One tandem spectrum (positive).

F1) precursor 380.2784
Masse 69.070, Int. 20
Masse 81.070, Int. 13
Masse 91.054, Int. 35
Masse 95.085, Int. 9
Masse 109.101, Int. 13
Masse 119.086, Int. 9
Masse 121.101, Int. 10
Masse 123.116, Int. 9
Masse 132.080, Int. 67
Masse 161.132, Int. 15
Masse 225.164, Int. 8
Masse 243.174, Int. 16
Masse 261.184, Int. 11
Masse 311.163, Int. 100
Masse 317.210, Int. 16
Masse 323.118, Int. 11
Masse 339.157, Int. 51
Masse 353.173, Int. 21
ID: Ion formula probably C22H38NO4+. Eluted at 424 s.

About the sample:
Organism: Alternaria
Mass spectrometer: Q Exactive
Preparation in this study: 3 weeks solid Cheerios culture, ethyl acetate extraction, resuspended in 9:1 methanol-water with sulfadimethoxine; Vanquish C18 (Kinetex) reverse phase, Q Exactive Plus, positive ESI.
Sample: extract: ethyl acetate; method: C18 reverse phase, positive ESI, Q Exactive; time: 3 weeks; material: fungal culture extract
Study: Chemical and Genetic Fungal Diversity
